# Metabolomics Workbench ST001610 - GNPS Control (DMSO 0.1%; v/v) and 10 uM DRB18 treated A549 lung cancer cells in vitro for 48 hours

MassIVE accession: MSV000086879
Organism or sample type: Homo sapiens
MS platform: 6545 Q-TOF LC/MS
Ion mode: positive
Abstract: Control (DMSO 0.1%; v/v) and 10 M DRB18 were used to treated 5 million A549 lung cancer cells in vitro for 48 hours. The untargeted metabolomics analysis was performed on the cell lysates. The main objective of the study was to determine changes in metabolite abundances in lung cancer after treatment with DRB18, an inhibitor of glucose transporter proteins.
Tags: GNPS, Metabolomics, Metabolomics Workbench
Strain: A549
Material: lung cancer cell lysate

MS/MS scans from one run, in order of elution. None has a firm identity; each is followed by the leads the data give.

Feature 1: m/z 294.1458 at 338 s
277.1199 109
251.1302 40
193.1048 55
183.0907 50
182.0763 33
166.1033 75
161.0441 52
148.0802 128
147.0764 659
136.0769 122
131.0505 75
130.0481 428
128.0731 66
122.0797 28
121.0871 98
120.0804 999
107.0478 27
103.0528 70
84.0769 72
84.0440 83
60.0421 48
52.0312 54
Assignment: Tentative composition C14H20N3O4+. This spectrum alone may not be enough to confirm it.

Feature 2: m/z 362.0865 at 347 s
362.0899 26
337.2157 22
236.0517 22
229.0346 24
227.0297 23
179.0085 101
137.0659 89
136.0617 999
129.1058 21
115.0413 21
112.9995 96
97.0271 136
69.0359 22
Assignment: C11H17N5O7P+; most likely C11H16N5O7P as [M+H]+. No structure assigned.
Chance of each structure for C11H16N5O7P [M+H]+: 0.16 COP(=O)(O)OCC1OC(n2cnc3c(N)ncnc32)C(O)C1O | 0.84 not listed

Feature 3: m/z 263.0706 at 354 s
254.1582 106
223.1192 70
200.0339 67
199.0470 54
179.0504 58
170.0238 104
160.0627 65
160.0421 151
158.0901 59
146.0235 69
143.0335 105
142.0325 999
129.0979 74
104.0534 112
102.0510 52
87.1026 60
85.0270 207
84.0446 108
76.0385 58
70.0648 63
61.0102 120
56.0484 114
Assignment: C9H15N2O5S+; most likely C9H14N2O5S as [M+H]+. No structure assigned. A better scan would help confirm this.

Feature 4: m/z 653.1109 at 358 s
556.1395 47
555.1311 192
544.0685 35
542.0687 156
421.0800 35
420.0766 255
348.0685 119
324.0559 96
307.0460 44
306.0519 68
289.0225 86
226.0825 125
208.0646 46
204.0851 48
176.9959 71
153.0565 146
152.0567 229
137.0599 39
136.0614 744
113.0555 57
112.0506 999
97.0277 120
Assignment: Neutral losses: H3PO4 to 555.1311. Tentatively Nc1ccn(C2OC(COP(=O)(O)OC3C(COP(=O)(O)O)OC(n4cnc5c(N)ncnc54)C3O)C(O)C2O)c(=O)n1 or a related isomer (C19H26N8O14P2, [M+H]+). Likely class: Pyrimidine nucleotides.
Chance of each structure for C19H26N8O14P2 [M+H]+: 0.11 Nc1ccn(C2OC(COP(=O)(O)OC3C(CO)OC(n4cnc5c(N)ncnc54)C3OP(=O)(O)O)C(O)C2O)c(=O)n1 | 0.10 Nc1ccn(C2OC(COP(=O)(O)OC3C(COP(=O)(O)O)OC(n4cnc5c(N)ncnc54)C3O)C(O)C2O)c(=O)n1 | 0.07 Nc1ccn(C2OC(COP(=O)(O)OC3C(CO)OC(n4cnc5c(N)ncnc54)C3O)C(OP(=O)(O)O)C2O)c(=O)n1 | 0.03 Nc1ccn(C2OC(COP(=O)(O)OC3C(O)C(COP(=O)(O)O)OC3n3cnc4c(N)ncnc43)C(O)C2O)c(=O)n1 | 0.69 not listed

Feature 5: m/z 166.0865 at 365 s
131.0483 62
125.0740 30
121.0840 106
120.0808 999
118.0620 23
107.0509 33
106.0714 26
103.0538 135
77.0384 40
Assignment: Neutral losses: CH2O2 to 120.0808. Peaks explained: 131.0483 C9H7O+, 120.0808 C8H10N+, 103.0538 C8H7+. Likely Phenylalanine, NC(Cc1ccccc1)C(=O)O or a close isomer (C9H11NO2, [M+H]+).
Chance of each structure for C9H11NO2 [M+H]+: 0.46 Phenylalanine, NC(Cc1ccccc1)C(=O)O | 0.54 not listed

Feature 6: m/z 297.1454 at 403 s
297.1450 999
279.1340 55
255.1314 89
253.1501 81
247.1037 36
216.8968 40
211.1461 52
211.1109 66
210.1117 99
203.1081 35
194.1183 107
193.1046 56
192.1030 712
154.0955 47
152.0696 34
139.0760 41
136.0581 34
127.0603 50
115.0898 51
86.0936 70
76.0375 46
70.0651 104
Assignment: Tentative composition C14H21N2O5+. A better scan would help confirm this.

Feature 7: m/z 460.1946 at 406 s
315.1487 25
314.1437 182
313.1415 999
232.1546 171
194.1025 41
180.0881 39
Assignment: Likely 5-methyltetrahydrofolic acid, CN1c2c(nc(N)[nH]c2=O)NCC1CNc1ccc(C(=O)NC(CCC(=O)O)C(=O)O)cc1 or a close isomer (C20H25N7O6, [M+H]+).
Chance of each structure for C20H25N7O6 [M+H]+: 0.47 5-methyltetrahydrofolic acid, CN1c2c(nc(N)[nH]c2=O)NCC1CNc1ccc(C(=O)NC(CCC(=O)O)C(=O)O)cc1 | 0.20 Nc1nc2c(c(=O)[nH]1)NC(CCNc1ccc(C(=O)NC(CCC(=O)O)C(=O)O)cc1)CN2 | 0.33 not listed

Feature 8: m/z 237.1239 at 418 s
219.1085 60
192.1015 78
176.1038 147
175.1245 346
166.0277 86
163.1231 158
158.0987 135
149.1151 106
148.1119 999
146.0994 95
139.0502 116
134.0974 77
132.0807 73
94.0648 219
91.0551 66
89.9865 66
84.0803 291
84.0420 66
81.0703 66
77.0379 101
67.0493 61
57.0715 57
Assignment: Neutral losses: C2H2O3 to 163.1231. Fragment formulas: 163.1231 C10H15N2+, 148.1119 C10H14N+, 94.0648 C6H8N+, 84.0803 C5H10N+. Composition C12H17N2O3+; not identified further.
Chance of each structure for C12H18N2O4 [M+H-H2O]+: 0.25 pyrraline, NC(CCCCn1c(C=O)ccc1CO)C(=O)O | 0.75 not listed

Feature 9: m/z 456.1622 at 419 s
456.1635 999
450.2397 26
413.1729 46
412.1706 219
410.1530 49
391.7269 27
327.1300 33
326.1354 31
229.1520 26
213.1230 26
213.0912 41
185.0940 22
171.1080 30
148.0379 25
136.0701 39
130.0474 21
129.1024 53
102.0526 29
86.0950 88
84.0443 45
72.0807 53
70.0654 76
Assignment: Neutral losses: CO2 to 412.1706. By mass alone: 129.1024 C6H13N2O+, 84.0443 C4H6NO+, 72.0807 C4H10N+, 70.0654 C4H8N+.

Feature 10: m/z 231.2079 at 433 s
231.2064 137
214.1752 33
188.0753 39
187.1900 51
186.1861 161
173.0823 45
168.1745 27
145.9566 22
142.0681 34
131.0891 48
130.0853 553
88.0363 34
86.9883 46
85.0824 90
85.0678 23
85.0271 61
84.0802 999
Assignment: Neutral losses: CH3NO to 186.1861. Tentative composition C12H27N2O2+. This spectrum alone may not be enough to confirm it.
Chance of each structure for C12H26N2O2 [M+H]+: 0.13 2-amino-6-(dipropylamino)hexanoic acid, CCCN(CCC)CCCCC(N)C(=O)O | 0.12 2-amino-6-(hexylamino)hexanoic acid, CCCCCCNCCCCC(N)C(=O)O | 0.75 not listed

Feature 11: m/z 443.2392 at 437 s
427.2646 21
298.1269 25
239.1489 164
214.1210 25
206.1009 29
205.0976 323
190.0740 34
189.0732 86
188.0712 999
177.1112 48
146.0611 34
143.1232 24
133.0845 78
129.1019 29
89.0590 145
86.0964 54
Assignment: By mass alone: 89.0590 C4H9O2+, 86.0964 C5H12N+.

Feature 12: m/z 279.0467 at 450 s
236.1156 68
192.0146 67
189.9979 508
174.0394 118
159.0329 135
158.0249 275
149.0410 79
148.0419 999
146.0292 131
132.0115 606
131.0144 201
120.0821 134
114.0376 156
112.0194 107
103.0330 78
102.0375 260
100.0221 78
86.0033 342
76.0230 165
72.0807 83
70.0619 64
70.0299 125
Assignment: Peaks explained: 189.9979 C6H8NO2S2+, 174.0394 C7H12NS2+, 148.0419 C5H10NO2S+, 132.0115 C4H6NO2S+, 114.0376 C5H8NS+, 102.0375 C4H8NS+. C9H15N2O4S2+; most likely C9H14N2O4S2 as [M+H]+. No structure assigned.
Chance of each structure for C9H14N2O4S2 [M+H]+: 0.15 O=C(O)C1CSC(CC2NC(C(=O)O)CS2)N1 (in silico) | 0.85 not listed

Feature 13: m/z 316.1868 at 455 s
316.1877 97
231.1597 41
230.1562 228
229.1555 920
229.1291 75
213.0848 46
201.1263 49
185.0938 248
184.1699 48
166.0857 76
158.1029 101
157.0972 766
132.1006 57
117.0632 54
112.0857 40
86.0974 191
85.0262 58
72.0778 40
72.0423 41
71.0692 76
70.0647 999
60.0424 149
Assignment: Fragments: 229.1555 C11H21N2O3+, 166.0857 C9H12NO2+, 157.0972 C7H13N2O2+, 70.0647 C4H8N+. C14H26N3O5+; most likely C14H25N3O5 as [M+H]+. No structure assigned.
Chance of each structure for C14H25N3O5 [M+H]+: 0.25 Ser-Pro-Ile, CCC(C)C(NC(=O)C1CCCN1C(=O)C(N)CO)C(=O)O | 0.07 Ser-Pro-Leu, CC(C)CC(NC(=O)C1CCCN1C(=O)C(N)CO)C(=O)O | 0.68 not listed

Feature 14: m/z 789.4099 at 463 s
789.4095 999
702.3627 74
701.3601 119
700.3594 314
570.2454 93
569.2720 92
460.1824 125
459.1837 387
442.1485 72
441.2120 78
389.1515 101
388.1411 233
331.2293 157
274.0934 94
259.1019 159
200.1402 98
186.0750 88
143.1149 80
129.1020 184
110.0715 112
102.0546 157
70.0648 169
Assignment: By mass alone: 129.1020 C6H13N2O+, 102.0546 C4H8NO2+, 70.0648 C4H8N+.

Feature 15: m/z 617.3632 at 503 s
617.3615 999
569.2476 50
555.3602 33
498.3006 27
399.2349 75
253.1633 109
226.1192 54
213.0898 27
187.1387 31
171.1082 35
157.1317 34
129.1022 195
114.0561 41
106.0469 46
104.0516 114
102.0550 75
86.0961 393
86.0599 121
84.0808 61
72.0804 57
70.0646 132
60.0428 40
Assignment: Assigned ions: 129.1022 C6H13N2O+, 86.0961 C5H12N+, 86.0599 C4H8NO+, 70.0646 C4H8N+. Tentative composition C26H49N8O9+.

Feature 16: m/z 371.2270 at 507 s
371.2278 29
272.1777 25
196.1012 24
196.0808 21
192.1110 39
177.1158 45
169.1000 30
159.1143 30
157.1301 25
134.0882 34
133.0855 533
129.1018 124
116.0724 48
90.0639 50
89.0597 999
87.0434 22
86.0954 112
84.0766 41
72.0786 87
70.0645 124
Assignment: By mass alone: 89.0597 C4H9O2+, 70.0645 C4H8N+.

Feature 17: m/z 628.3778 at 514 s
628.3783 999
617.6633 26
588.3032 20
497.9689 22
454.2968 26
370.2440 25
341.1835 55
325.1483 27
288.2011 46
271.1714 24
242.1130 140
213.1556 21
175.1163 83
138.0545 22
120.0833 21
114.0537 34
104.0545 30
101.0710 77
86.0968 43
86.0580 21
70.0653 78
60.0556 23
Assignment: By mass alone: 101.0710 C4H9N2O+, 86.0968 C5H12N+, 70.0653 C4H8N+.

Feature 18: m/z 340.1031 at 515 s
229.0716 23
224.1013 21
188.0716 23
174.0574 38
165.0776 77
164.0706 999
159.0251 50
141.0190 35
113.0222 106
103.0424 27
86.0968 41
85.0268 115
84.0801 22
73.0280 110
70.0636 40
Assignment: Neutral losses: C6H8O6 to 164.0706. By mass alone: 73.0280 C3H5O2+.

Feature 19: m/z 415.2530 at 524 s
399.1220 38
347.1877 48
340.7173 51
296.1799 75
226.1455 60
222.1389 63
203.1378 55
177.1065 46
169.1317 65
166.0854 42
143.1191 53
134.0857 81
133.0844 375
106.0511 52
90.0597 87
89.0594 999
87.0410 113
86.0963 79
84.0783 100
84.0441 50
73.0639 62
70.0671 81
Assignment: By mass alone: 89.0594 C4H9O2+, 86.0963 C5H12N+.

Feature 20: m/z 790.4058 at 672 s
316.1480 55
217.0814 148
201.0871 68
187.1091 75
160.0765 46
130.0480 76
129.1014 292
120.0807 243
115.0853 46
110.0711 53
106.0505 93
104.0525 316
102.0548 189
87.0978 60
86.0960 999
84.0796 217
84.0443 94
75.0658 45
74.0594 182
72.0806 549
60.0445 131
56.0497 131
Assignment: By mass alone: 120.0807 C8H10N+, 102.0548 C4H8NO2+, 86.0960 C5H12N+, 74.0594 C3H8NO+, 72.0806 C4H10N+.

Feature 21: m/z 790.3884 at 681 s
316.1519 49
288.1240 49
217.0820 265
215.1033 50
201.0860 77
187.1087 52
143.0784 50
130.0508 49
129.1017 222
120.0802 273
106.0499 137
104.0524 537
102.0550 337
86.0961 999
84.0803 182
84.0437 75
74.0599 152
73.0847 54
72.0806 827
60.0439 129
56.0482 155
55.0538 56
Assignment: By mass alone: 120.0802 C8H10N+, 102.0550 C4H8NO2+, 86.0961 C5H12N+, 84.0803 C5H10N+, 72.0806 C4H10N+.

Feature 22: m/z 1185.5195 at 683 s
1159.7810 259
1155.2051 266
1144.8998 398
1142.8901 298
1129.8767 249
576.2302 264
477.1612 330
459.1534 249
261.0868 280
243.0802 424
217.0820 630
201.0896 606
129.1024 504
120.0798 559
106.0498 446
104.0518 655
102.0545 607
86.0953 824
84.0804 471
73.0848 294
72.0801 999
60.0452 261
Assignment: By mass alone: 129.1024 C6H13N2O+, 120.0798 C8H10N+, 102.0545 C4H8NO2+, 84.0804 C5H10N+, 72.0801 C4H10N+.
